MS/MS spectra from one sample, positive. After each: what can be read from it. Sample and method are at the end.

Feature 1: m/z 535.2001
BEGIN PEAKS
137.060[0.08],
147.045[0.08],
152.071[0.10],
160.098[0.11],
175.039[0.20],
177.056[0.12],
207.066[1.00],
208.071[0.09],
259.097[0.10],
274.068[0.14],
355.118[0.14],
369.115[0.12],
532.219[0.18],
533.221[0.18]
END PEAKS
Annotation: Small ions: 152.071 C8H10NO2+. Formula: undetermined. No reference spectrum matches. RT = 117 s

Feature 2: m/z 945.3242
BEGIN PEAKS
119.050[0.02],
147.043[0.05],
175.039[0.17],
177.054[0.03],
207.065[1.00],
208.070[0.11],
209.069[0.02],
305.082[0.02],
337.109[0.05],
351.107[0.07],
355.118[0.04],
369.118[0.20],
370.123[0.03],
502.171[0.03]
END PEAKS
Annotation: Ion C42H57O24+, likely [M+H]+ of C42H56O24; structure open. RT = 168 s.
Peak formulas, by exact mass: m/z 369.118 C17H21O9+; m/z 355.118 C20H19O6+; m/z 351.107 C17H19O8+; m/z 207.065 C11H11O4+; m/z 175.039 C10H7O3+; m/z 147.043 C9H7O2+

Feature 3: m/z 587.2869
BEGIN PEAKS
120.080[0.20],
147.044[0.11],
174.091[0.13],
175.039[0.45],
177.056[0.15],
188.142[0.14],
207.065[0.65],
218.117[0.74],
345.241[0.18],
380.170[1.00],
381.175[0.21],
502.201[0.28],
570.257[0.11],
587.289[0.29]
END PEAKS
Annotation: Ion C33H39N4O6+, likely [M+H]+ of C33H38N4O6; structure open. This scan alone may not settle the call. RT = 180 s.
Peak formulas, by exact mass: m/z 587.289 C33H39N4O6+ precursor; m/z 570.257 C33H36N3O6+ (loss of NH3); m/z 380.170 C17H24N4O6+•; m/z 345.241 C20H31N3O2+•; m/z 218.117 C13H16NO2+; m/z 207.065 C11H11O4+; m/z 177.056 C10H9O3+; m/z 175.039 C10H7O3+; m/z 174.091 C11H12NO+; m/z 147.044 C9H7O2+; m/z 120.080 C8H10N+

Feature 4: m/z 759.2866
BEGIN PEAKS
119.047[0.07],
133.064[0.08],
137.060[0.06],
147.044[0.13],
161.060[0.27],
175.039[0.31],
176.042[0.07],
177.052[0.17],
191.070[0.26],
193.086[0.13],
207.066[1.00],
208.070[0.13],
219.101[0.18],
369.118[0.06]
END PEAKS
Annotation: Small ions: 137.060 C8H9O2+. Formula: undetermined. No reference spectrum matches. RT = 206 s

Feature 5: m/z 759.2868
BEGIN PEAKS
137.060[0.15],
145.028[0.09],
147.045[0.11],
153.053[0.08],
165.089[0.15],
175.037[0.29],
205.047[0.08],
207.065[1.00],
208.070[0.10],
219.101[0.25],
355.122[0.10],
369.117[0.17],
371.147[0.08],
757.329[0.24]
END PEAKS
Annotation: Ion C38H47O16+, likely [M+H]+ of C38H46O16; structure open. Class: Lignan glycosides. RT = 229 s.
Peak formulas, by exact mass: m/z 371.147 C21H23O6+; m/z 369.117 C17H21O9+; m/z 219.101 C13H15O3+; m/z 207.065 C11H11O4+; m/z 145.028 C9H5O2+; m/z 137.060 C8H9O2+
Chance of each structure for C38H46O16 [M+H]+: 14% COc1cc(CC2COC(c3cc(OC)c(O)c(OC)c3)C2COC2OC(COC(=O)C=Cc3cc(OC)c(O)c(OC)c3)C(O)C(O)C2O)ccc1O (in silico); 86% other

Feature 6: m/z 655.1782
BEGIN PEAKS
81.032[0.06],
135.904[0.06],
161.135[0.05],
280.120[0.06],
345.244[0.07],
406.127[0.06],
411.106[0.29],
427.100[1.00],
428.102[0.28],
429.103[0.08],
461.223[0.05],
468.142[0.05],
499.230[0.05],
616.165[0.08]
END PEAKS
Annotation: Ion formula probably C34H32NaO12+. RT = 355 s.
Peak formulas, by exact mass: m/z 81.032 C3H6NaO+

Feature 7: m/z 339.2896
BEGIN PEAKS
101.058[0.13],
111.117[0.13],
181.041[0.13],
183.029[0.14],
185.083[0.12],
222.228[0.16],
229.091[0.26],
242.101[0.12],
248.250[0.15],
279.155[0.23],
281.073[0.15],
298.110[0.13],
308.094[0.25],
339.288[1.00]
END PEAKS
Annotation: The ion is C21H39O3+. This ion alone may not settle the call. Much of the strong signal is not assigned to this ion. RT = 473 s

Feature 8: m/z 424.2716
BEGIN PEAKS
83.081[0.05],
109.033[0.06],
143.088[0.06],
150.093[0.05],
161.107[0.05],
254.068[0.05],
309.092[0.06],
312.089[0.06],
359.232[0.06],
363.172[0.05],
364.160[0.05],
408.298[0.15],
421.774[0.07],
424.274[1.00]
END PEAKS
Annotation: Small ions: 161.107 C10H13N2+. Formula: undetermined. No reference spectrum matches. RT = 495 s

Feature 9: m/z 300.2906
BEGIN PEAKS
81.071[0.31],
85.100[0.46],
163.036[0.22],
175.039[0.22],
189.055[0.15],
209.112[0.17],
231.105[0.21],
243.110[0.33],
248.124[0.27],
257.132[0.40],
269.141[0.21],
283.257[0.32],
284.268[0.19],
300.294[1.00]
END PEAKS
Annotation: Small ions: 81.071 C6H9+. Formula: undetermined. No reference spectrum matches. RT = 513 s

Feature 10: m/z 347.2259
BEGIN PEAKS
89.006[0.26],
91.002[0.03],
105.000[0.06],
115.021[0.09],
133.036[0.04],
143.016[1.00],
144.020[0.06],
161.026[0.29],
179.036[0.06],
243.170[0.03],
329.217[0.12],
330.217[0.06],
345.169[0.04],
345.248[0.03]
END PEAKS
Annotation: Tentatively 3-(3-dodecoxy-3-oxopropyl)sulfanylpropanoic acid, CCCCCCCCCCCCOC(=O)CCSCCC(=O)O or a related isomer (C18H34O4S, [M+H]+). RT = 544 s.
Peak formulas, by exact mass: m/z 161.026 C6H9O3S+; m/z 143.016 C6H7O2S+; m/z 115.021 C5H7OS+; m/z 105.000 C3H5O2S+; m/z 89.006 C3H5OS+
Chance of each structure for C18H34O4S [M+H]+: 57% 3-(3-dodecoxy-3-oxopropyl)sulfanylpropanoic acid, CCCCCCCCCCCCOC(=O)CCSCCC(=O)O; 43% other

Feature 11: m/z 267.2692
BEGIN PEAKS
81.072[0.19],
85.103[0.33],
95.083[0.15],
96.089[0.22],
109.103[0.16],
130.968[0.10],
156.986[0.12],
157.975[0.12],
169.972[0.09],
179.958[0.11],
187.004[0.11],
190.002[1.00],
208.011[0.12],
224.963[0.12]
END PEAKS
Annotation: Ion formula probably C18H35O+. May be an in-source fragment. Much of the strong signal is not assigned to this ion. RT = 616 s

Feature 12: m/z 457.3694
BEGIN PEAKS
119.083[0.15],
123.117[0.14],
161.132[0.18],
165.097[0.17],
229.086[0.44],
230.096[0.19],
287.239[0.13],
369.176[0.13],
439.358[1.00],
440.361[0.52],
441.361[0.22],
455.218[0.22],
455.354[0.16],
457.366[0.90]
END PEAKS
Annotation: Ion formula probably C30H49O3+. RT = 648 s

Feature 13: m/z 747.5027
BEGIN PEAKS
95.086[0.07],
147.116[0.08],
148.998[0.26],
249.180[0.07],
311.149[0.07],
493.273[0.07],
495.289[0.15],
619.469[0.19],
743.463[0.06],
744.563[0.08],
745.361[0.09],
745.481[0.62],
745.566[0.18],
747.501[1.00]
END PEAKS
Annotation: Small ions: 147.116 C11H15+, 95.086 C7H11+. Formula: undetermined. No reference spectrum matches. RT = 729 s

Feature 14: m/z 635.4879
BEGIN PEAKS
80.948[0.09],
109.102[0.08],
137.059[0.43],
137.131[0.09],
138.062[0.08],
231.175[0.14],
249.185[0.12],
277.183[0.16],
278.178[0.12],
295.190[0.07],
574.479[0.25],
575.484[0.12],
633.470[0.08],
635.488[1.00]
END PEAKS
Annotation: Small ions: 109.102 C8H13+. Formula: undetermined. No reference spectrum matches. RT = 748 s

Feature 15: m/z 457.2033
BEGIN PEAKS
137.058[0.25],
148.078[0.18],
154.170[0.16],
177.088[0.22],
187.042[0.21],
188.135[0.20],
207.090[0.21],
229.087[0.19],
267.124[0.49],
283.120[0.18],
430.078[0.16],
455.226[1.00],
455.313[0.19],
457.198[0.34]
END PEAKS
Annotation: Ion formula probably C20H34NaO10+. This spectrum alone may not be enough to confirm it. Much of the strong signal is not assigned to this ion. RT = 802 s

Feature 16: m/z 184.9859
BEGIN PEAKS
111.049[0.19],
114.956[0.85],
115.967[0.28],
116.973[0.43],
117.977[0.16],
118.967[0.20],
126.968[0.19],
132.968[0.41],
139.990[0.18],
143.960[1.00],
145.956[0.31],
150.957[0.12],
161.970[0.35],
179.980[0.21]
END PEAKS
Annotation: Reads as inorganic or metal-containing ion. RT = 829 s

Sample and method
Species: Citrus sinensis
Mass spectrometer: maXis 4G
Preparation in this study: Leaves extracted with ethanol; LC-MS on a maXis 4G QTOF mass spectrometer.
Material: leaf
Method: maXis 4G LC-MS
Extract: ethanol
Study: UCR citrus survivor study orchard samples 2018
